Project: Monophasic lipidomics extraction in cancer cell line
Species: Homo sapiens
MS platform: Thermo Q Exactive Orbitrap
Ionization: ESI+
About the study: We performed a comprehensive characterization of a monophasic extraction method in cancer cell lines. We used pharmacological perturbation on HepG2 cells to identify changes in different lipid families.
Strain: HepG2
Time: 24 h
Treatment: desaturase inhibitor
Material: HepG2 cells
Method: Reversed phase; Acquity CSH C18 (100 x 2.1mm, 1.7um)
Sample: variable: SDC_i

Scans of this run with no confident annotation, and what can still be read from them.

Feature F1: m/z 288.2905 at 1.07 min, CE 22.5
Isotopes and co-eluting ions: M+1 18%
- 106.086 4% = C4H12NO2+
- 214.180 1%
- 288.289 100% = C17H38NO2+ precursor
Interpretation: The ion is C17H38NO2+. A better scan would help confirm this. Estimated probability 0.90.
Possible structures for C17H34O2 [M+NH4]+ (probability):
- FA 17:0, CCCCCCCCCCCCCCCCC(=O)O (26%)
- Methyl hexadecanoate, CCCCCCCCCCCCCCCC(=O)OC (12%)
- other (62%)

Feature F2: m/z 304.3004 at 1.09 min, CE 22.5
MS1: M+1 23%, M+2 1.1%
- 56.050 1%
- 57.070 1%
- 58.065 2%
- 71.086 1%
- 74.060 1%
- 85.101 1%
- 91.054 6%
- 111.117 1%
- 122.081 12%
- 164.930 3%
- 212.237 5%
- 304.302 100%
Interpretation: Fragments with one fitting formula: 111.117 C8H15+, 91.054 C7H7+, 85.101 C6H13+, 74.060 C3H8NO+, 71.086 C5H11+, 58.065 C3H8N+, 57.070 C4H9+, 56.050 C3H6N+. Commonly read as 91.054 (benzyl or tropylium), though other structures fit. Formula: undetermined. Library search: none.

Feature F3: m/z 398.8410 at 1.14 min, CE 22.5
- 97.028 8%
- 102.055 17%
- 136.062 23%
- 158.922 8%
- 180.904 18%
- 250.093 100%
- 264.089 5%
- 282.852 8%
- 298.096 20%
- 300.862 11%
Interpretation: Fragments with one fitting formula: 102.055 C4H8NO2+. Formula: undetermined. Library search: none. The spectrum may be mixed.

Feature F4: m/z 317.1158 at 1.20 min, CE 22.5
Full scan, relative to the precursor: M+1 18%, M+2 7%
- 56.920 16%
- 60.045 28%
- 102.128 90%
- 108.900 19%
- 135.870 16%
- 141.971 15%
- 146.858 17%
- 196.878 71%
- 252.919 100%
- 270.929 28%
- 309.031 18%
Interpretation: The ion is C16H22KO4+. Another ion of the same compound would help confirm this. Much of the strong signal is not assigned to this ion.

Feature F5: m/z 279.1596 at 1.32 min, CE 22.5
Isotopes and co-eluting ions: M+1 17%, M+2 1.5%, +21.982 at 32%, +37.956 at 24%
- 57.070 6% = C4H9+
- 149.023 100% = C8H5O3+
- 180.904 6%
Interpretation: Likely formula C16H22O4 ([M+H]+, ion C16H23O4+). Class: Benzene and substituted derivatives. Estimated probability 0.80.
Possible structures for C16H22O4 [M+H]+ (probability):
- Dibutyl phthalate, CCCCOC(=O)c1ccccc1C(=O)OCCCC (38%)
- Butyl isobutyl phthalate, CCCCOC(=O)c1ccccc1C(=O)OCC(C)C (10%)
- Octyl hydrogen phthalate, CCCCCCCCOC(=O)c1ccccc1C(=O)O (6%)
- Diisobutyl phthalate, CC(C)COC(=O)c1ccccc1C(=O)OCC(C)C (4%)
- other (42%)

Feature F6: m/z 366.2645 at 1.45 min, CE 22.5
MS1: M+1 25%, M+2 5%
- 88.112 100% = C5H14N+
Interpretation: Ion formula probably C21H36NO4+. Estimated probability 0.71.
Possible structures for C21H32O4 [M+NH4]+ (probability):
- CC(=O)C1(O)CCC2C3CCC4CC(O)CCC4(C)C3C(=O)CC21C (14%)
- other (86%)

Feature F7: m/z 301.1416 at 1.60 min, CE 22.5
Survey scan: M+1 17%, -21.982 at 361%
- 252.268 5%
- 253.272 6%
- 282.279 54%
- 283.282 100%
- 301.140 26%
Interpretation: The ion is C16H22NaO4+. Another ion of the same compound would help confirm this. Much of the strong signal is not assigned to this ion.

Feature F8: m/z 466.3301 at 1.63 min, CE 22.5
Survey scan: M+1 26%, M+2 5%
- 86.097 2% = C5H12N+
- 104.107 14% = C5H14NO+
- 111.081 2% = C7H11O+
- 162.108 2%
- 181.027 2% = C5H10O5P+
- 184.073 3% = C5H15NO4P+
- 320.997 2%
- 325.273 3% = C20H37O3+
- 466.329 100% = C23H49NO6P+ precursor
Interpretation: Tentatively the lipid LPC O-15:1 (C23H48NO6P, [M+H]+). Estimated probability 0.60.
